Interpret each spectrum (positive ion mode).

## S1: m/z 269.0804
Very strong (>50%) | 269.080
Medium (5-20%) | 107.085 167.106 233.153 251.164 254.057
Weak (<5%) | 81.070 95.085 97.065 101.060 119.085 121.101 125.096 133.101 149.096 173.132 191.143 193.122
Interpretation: By mass alone: 125.096 C8H13O+, 101.060 C5H9O2+, 97.065 C6H9O+, 95.085 C7H11+, 81.070 C6H9+. Formula: undetermined. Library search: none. RT = 7.0 min

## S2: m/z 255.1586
Very strong (>50%) | 139.075 [C8H11O2+] 195.137 [C12H19O2+ loss of C2H4O2]
Strong (20-50%) | 81.070 [C6H9+] 95.085 [C7H11+] 107.085 [C8H11+] 109.101 [C8H13+] 111.080 [C7H11O+] 121.101 149.132 [C11H17+] 237.147 [C14H21O3+ loss of H2O] 255.159 [C14H23O4+ precursor]
Medium (5-20%) | 125.059 [C7H9O2+] 135.116 [C10H15+] 159.117 181.085 [C10H13O3+ loss of C4H10O] 209.153 [C13H21O2+ loss of CH2O2] 219.137 [C14H19O2+ loss of 2 H2O] 237.184
Interpretation: The ion is C14H23O4+. A better scan would help confirm this. RT = 8.4 min

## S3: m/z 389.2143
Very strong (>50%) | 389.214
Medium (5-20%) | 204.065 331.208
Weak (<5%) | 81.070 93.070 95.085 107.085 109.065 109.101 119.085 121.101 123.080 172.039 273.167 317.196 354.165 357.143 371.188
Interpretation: Best ion formula, uncertain: C17H34NaO8+. Another ion of the same compound would help confirm this. RT = 5.8 min

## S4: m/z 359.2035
Very strong (>50%) | 177.088 [C7H9N6+]
Strong (20-50%) | 207.099 [C10H13N3O2+•]
Medium (5-20%) | 81.070 [C6H9+] 93.070 [C7H9+] 95.085 [C7H11+] 105.070 [C8H9+] 107.085 [C8H11+] 109.065 [C7H9O+] 109.101 [C8H13+] 119.085 [C9H11+] 121.101 133.101 145.101 341.138 341.176
Weak (<5%) | 137.060 [C8H9O2+] 149.096 [C10H13O+] 324.188
Interpretation: The ion is C14H27N6O5+. Likely class: Organonitrogen compounds. A better scan would help confirm this. RT = 7.0 min.
Candidates for C14H28N6O6 [M+H-H2O]+, with the chance of each: COCN(CO)c1nc(N(COC)COC)nc(N(COC)COC)n1 (30%); not listed (70%)

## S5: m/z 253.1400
Very strong (>50%) | 99.044 [C5H7O2+] 207.138 235.133
Strong (20-50%) | 107.085 [C8H11+] 119.085 [C9H11+] 121.101 133.101 147.117 [C11H15+] 159.117 161.096 [C11H13O+ loss of CH9NaO3] 175.111 [C12H15O+ loss of H7NaO3] 189.127 193.122 [C12H17O2+ loss of H5NaO2] 217.122 217.158 221.117 235.169 253.143 [C12H22NaO4+ precursor]
Interpretation: Best ion formula, uncertain: C12H22NaO4+. The call may need more than this one scan. RT = 6.7 min

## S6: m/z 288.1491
Very strong (>50%) | 195.091 [C13H11N2+ loss of C6H7N] 288.149 [C19H18N3+ precursor]
Medium (5-20%) | 207.138 253.143
Weak (<5%) | 92.049 94.065 [C6H8N+] 95.085 [C7H11+] 147.117 175.112 179.106 193.122 221.117 225.148 235.133 235.169 239.127 253.179 270.183
Interpretation: [M+H]+ of C19H17N3; a weak lead is C.I. Basic Red 9, N=C1C=CC(=C(c2ccc(N)cc2)c2ccc(N)cc2)C=C1 or something close to it. RT = 6.6 min.
Candidates for C19H17N3 [M+H]+, with the chance of each: C.I. Basic Red 9, N=C1C=CC(=C(c2ccc(N)cc2)c2ccc(N)cc2)C=C1 (24%); Triphenylguanidine, c1ccc(N=C(Nc2ccccc2)Nc2ccccc2)cc1 (6%); N=C1C=CC(=C(c2cccc(N)c2)c2cccc(N)c2)C=C1 (4%); not listed (66%)

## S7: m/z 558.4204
Very strong (>50%) | 117.091 [C6H13O2+]
Strong (20-50%) | 175.133 [C9H19O3+]
Medium (5-20%) | 99.080 [C6H11O+] 101.096 [C6H13O+] 115.075 [C6H11O2+] 117.054 [C5H9O3+] 233.174 [C12H25O4+] 447.346
Weak (<5%) | 81.070 97.065 101.060 107.085 109.064 109.101 184.073 291.215 [C15H31O5+] 309.226 541.396
Interpretation: Tentatively PPG (9), CC(O)COC(C)COC(C)COC(C)COC(C)COC(C)COC(C)COC(C)COC(C)CO (C27H56O10, [M+NH4]+). Likely class: Organooxygen compounds. RT = 8.2 min.
Candidates for C27H56O10 [M+NH4]+, with the chance of each: PPG (9), CC(O)COC(C)COC(C)COC(C)COC(C)COC(C)COC(C)COC(C)COC(C)CO (65%); not listed (35%)

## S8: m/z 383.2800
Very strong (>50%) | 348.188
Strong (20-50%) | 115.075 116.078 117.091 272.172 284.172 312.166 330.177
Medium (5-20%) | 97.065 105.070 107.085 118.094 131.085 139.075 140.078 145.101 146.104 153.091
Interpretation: Best ion formula, uncertain: C22H39O5+. Much of the strong signal is not assigned to this ion. RT = 6.3 min

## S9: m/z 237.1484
Very strong (>50%) | 219.174
Strong (20-50%) | 121.101 219.139 237.148 [C14H21O3+ precursor]
Medium (5-20%) | 81.070 [C6H9+] 93.070 [C7H9+] 95.085 [C7H11+] 105.070 [C8H9+] 107.085 [C8H11+] 109.101 [C8H13+] 119.085 [C9H11+] 133.101 135.080 [C9H11O+] 145.101 159.117 173.132 [C13H17+ loss of CH2O2 + H2O] 177.127 [C12H17O+ loss of C2H4O2] 191.143 [C13H19O+ loss of CH2O2]
Interpretation: The ion is C14H21O3+. RT = 7.6 min

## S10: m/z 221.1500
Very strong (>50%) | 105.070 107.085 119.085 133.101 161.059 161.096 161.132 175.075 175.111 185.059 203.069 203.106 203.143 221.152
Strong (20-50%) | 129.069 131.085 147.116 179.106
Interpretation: By mass alone: 147.116 C11H15+. Formula: undetermined. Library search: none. RT = 5.9 min

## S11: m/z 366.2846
Very strong (>50%) | 157.122 [C9H17O2+] 285.184
Strong (20-50%) | 99.080 [C6H11O+] 105.070 [C8H9+] 115.075 [C6H11O2+] 313.178 331.189 349.200 349.258 [C18H37O6+ loss of NH3]
Medium (5-20%) | 81.070 [C6H9+] 97.064 [C6H9O+] 101.096 [C6H13O+] 107.085 [C8H11+] 117.091 [C6H13O2+] 119.085 [C9H11+] 127.123 193.122 [C12H17O2+] 303.195
Interpretation: Likely formula C18H36O6 ([M+NH4]+, ion C18H40NO6+). RT = 8.3 min

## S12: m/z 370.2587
Very strong (>50%) | 271.206 [C19H27O+ loss of CH9NO4] 317.212 335.222 [C20H31O4+ loss of H2O + NH3]
Strong (20-50%) | 95.085 [C7H11+] 107.085 [C8H11+] 121.101 123.117 [C9H15+] 133.101 145.101 149.023 [C8H5O3+] 211.148 253.195 [C19H25+] 289.180 [C18H25O3+ loss of C2H11NO2] 289.216 [C19H29O2+ loss of CH7NO3] 299.201 [C20H27O2+ loss of H9NO3] 317.175 335.185 353.196
Interpretation: Likely formula C20H32O5 ([M+NH4]+, ion C20H36NO5+). RT = 7.8 min

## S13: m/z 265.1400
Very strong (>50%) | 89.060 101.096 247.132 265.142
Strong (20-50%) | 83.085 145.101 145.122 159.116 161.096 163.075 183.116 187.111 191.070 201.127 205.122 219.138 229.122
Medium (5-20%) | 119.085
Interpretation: By mass alone: 145.122 C8H17O2+, 101.096 C6H13O+, 89.060 C4H9O2+, 83.085 C6H11+. Commonly read as 89.060 (polyethylene glycol unit), though other structures fit. Formula: undetermined. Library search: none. RT = 6.2 min

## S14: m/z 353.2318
Very strong (>50%) | 81.070 [C6H9+] 93.070 [C7H9+] 95.085 [C7H11+] 105.070 [C8H9+] 107.085 [C8H11+] 109.101 [C8H13+] 119.085 [C9H11+] 121.101 131.085 [C10H11+] 133.101 145.101 147.117 [C11H15+] 159.117 161.096 [C11H13O+] 177.091 [C11H13O2+] 287.200 [C19H27O2+ loss of CH6O3] 317.174 335.146
Interpretation: Likely formula C20H32O5 ([M+H]+, ion C20H33O5+). RT = 6.0 min

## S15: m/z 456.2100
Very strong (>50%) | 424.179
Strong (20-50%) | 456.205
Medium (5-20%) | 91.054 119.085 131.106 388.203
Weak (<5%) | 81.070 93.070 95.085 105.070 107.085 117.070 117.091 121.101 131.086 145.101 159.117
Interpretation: By mass alone: 131.106 C7H15O2+, 119.085 C9H11+, 91.054 C7H7+. Formula: undetermined. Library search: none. RT = 8.6 min

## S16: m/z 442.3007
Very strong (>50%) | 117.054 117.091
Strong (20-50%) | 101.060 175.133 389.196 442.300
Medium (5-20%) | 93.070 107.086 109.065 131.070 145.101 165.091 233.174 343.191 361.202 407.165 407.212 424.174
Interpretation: Ranked ion formulas (unconfirmed): C20H44NO9+, score 0.55. If C20H44NO9+: fragment formulas: 233.174 C12H25O4+, 175.133 C9H19O3+, 165.091 C10H13O2+, 131.070 C6H11O3+, 117.091 C6H13O2+, 117.054 C5H9O3+, 109.065 C7H9O+, 107.086 C8H11+, 101.060 C5H9O2+, 93.070 C7H9+. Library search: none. RT = 6.7 min

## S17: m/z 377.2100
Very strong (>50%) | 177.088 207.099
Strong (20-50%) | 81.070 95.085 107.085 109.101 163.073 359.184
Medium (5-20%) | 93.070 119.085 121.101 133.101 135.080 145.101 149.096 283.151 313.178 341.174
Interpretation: By mass alone: 149.096 C10H13O+, 135.080 C9H11O+, 119.085 C9H11+, 109.101 C8H13+, 107.085 C8H11+, 95.085 C7H11+, 93.070 C7H9+, 81.070 C6H9+. Formula: undetermined. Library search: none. RT = 7.0 min

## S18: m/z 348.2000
Very strong (>50%) | 113.059 [C6H9O2+]
Strong (20-50%) | 313.181 331.192
Medium (5-20%) | 81.070 [C6H9+] 93.070 [C7H9+] 95.085 [C7H11+] 107.085 [C8H11+] 111.080 [C7H11O+] 119.085 [C9H11+] 133.101 264.112 284.171 285.185 295.170 312.166 313.143 330.176 331.153
Interpretation: [M+NH4]+ of C16H26O7; a weak lead is Tetraethylene glycol dimethacrylate, C=C(C)C(=O)OCCOCCOCCOCCOC(=O)C(=C)C or something close to it. RT = 8.6 min.
Candidates for C16H26O7 [M+NH4]+, with the chance of each: Tetraethylene glycol dimethacrylate, C=C(C)C(=O)OCCOCCOCCOCCOC(=O)C(=C)C (34%); CC=CC(=O)OCCOCCOCCOCCOC(=O)C=CC (4%); not listed (62%)

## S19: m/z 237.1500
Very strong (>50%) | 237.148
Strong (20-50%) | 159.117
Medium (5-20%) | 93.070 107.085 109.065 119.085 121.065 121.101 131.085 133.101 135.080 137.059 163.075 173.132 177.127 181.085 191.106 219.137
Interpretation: By mass alone: 173.132 C13H17+, 135.080 C9H11O+, 131.085 C10H11+, 121.065 C8H9O+, 119.085 C9H11+, 109.065 C7H9O+, 107.085 C8H11+, 93.070 C7H9+. Formula: undetermined. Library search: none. RT = 6.1 min

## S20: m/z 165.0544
Very strong (>50%) | 165.054 [C9H9O3+ precursor]
Medium (5-20%) | 79.054 [C6H7+ loss of C3H2O3] 81.070 [C6H9+ loss of C3O3] 91.054 [C7H7+ loss of C2H2O3] 105.070 107.085 109.065 [C7H9O+ loss of C2O2] 119.085 123.080 137.059 [C8H9O2+ loss of CO] 137.096
Weak (<5%) | 93.070 [C7H9+ loss of C2O3] 95.049 [C6H7O+ loss of C3H2O2] 95.085 133.028 [C8H5O2+ loss of CH4O] 147.044 [C9H7O2+ loss of H2O] 147.080 147.117
Interpretation: Best ion formula, uncertain: C9H9O3+. RT = 6.2 min

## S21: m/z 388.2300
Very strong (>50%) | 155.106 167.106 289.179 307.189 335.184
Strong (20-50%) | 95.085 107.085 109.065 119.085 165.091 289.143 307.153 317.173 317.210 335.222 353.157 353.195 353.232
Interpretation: By mass alone: 165.091 C10H13O2+, 155.106 C9H15O2+, 119.085 C9H11+, 109.065 C7H9O+, 107.085 C8H11+, 95.085 C7H11+. Formula: undetermined. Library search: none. RT = 6.2 min

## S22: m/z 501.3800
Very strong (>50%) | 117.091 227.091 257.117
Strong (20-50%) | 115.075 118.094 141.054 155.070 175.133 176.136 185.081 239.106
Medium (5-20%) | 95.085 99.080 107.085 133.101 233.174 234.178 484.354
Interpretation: Neutral losses: NH3 to 484.354. By mass alone: 155.070 C8H11O3+, 141.054 C7H9O3+, 117.091 C6H13O2+, 115.075 C6H11O2+, 107.085 C8H11+, 99.080 C6H11O+, 95.085 C7H11+. Formula: undetermined. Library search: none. RT = 8.0 min

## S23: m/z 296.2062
Very strong (>50%) | 117.054 [C5H9O3+]
Strong (20-50%) | 89.060 [C4H9O2+]
Medium (5-20%) | 113.096 [C7H13O+] 145.122 [C8H17O2+] 223.117 [C9H19O6+ loss of C4H11N]
Weak (<5%) | 87.044 101.096 [C6H13O+] 103.075 147.101 161.081 163.096 261.148 279.156 279.180 [C13H27O6+ loss of NH3]
Interpretation: Tentatively methyl 2-[2-[2-(2-butoxyethoxy)ethoxy]ethoxy]acetate, CCCCOCCOCCOCCOCC(=O)OC (C13H26O6, [M+NH4]+). RT = 7.1 min.
Candidates for C13H26O6 [M+NH4]+, with the chance of each: methyl 2-[2-[2-(2-butoxyethoxy)ethoxy]ethoxy]acetate, CCCCOCCOCCOCCOCC(=O)OC (65%); not listed (35%)

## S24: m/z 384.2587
Very strong (>50%) | 117.054 [C5H9O3+]
Strong (20-50%) | 117.091 [C6H13O2+] 349.164
Medium (5-20%) | 89.059 [C4H9O2+] 131.070 [C6H11O3+] 141.091 [C8H13O2+] 175.097 [C8H15O4+] 175.132 [C9H19O3+] 285.148 303.158 313.142 321.169 331.153 331.190 349.126 349.202 367.174 367.231 [C17H35O8+ loss of NH3]
Interpretation: Likely formula C17H34O8 ([M+NH4]+, ion C17H38NO8+). RT = 5.9 min

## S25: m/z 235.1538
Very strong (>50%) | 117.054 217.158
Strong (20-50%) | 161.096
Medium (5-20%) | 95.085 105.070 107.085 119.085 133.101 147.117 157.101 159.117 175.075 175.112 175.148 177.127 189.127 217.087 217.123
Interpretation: Likely formula C11H22O5 ([M+H]+, ion C11H23O5+). RT = 7.0 min
